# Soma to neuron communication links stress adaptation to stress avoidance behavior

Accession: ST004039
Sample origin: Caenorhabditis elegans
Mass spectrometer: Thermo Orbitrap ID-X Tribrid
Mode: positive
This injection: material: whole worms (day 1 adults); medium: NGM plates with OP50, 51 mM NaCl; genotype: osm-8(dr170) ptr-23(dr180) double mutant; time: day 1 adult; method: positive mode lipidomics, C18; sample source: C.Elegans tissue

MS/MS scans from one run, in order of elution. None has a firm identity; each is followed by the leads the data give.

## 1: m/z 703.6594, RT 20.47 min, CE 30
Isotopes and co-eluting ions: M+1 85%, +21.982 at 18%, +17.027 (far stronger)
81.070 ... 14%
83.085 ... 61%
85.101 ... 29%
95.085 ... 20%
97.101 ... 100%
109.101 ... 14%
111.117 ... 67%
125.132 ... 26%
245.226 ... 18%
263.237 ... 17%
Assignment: Best ion formula, uncertain: C46H87O4+.
Fragment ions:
  263.237 C18H31O+
  245.226 C18H29+
  125.132 C9H17+
  111.117 C8H15+
  109.101 C8H13+
  97.101 C7H13+
  95.085 C7H11+
  85.101 C6H13+
  83.085 C6H11+
  81.070 C6H9+

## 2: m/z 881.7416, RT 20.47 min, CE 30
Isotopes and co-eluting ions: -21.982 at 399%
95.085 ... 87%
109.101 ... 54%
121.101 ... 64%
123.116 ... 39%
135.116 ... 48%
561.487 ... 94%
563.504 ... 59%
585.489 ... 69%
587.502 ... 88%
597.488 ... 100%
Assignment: Best ion formula, uncertain: C56H98NO6+.

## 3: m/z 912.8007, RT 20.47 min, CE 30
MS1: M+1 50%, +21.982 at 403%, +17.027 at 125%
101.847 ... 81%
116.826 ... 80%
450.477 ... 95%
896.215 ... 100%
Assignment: Best ion formula, uncertain: C58H106NO6+. This scan alone may not settle the call. Much of the strong signal is not assigned to this ion.

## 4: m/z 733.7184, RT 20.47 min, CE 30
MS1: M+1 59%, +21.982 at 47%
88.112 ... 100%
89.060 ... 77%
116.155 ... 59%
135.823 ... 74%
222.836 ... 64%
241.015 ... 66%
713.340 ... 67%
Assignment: Best ion formula, uncertain: C47H93N2O3+. Another ion of the same compound would help confirm this. Much of the strong signal is not assigned to this ion.

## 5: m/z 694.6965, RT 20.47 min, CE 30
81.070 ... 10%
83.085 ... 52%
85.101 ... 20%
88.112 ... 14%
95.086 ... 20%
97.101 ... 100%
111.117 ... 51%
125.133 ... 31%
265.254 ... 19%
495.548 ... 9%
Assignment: Best ion formula, uncertain: C45H90NO3+. The selected precursor is its M+2 isotope peak. (p = 0.52) The spectrum may be mixed.

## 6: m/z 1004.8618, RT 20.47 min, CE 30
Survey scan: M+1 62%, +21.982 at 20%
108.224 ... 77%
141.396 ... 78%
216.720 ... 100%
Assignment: Best ion formula, uncertain: C65H114NO6+. This scan alone may not settle the call. Much of the strong signal is not assigned to this ion.

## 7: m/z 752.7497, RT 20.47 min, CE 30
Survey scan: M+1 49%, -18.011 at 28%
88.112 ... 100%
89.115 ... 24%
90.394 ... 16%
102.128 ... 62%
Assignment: Best ion formula, uncertain: C48H98NO4+. This scan alone may not settle the call. (p = 0.70)

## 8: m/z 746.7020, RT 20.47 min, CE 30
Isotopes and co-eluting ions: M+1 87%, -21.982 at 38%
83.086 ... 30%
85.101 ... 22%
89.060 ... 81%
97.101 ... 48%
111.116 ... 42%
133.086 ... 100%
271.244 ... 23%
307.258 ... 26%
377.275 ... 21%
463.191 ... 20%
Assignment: Fragments with one fitting formula: 133.086 C6H13O3+, 111.116 C8H15+, 97.101 C7H13+, 89.060 C4H9O2+, 85.101 C6H13+, 83.086 C6H11+. Often a marker: 133.086 (polyethylene glycol unit), 89.060 (polyethylene glycol unit); isomers are possible. No confident formula. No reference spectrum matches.

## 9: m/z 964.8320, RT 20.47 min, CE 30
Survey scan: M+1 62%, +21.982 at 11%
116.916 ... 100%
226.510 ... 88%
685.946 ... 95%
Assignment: Best ion formula, uncertain: C62H110NO6+. This scan alone may not settle the call. Much of the strong signal is not assigned to this ion.

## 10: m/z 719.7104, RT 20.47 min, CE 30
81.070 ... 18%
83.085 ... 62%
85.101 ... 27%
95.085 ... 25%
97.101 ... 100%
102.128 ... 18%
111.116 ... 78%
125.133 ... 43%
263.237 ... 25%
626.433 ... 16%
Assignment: Fragments with one fitting formula: 111.116 C8H15+, 102.128 C6H16N+, 97.101 C7H13+, 95.085 C7H11+, 85.101 C6H13+, 83.085 C6H11+, 81.070 C6H9+. No confident formula. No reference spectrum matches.

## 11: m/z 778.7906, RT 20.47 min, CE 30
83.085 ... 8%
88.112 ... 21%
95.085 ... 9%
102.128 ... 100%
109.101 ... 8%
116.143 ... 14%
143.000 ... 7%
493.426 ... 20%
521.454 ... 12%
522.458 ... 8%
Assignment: Fragments with one fitting formula: 116.143 C7H18N+, 109.101 C8H13+, 102.128 C6H16N+, 95.085 C7H11+, 88.112 C5H14N+, 83.085 C6H11+. No confident formula. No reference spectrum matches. The spectrum may be mixed.

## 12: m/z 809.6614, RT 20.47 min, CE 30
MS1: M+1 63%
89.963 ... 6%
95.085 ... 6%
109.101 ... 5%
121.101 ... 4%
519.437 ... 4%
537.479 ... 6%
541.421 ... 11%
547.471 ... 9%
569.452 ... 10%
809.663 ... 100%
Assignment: Best ion formula, uncertain: C50H90NaO6+.
Fragment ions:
  809.663 precursor
  569.452 C35H62NaO4+
  547.471 C35H63O4+
  541.421 C33H58NaO4+
  519.437 C31H60NaO4+
  121.101 C9H13+
  109.101 C8H13+
  95.085 C7H11+

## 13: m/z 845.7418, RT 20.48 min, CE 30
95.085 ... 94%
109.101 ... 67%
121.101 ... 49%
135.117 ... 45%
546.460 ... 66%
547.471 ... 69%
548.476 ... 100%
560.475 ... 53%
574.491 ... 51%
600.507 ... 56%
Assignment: The ion is C53H98NO6+. Class: Glycerolipids. The selected precursor is its M+1 isotope peak. (p = 0.98)

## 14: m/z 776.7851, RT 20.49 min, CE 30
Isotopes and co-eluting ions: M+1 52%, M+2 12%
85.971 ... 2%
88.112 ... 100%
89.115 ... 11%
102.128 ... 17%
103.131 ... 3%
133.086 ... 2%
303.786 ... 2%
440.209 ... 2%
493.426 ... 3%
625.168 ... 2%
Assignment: Fragments with one fitting formula: 102.128 C6H16N+, 88.112 C5H14N+. No confident formula. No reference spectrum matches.

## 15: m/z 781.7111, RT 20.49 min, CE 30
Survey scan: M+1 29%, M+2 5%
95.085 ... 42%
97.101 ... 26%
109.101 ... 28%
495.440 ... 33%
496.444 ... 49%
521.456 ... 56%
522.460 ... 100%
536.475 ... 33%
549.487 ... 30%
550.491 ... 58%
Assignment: The ion is C48H94NO6+. The selected precursor is its M+1 isotope peak. (p = 0.98)
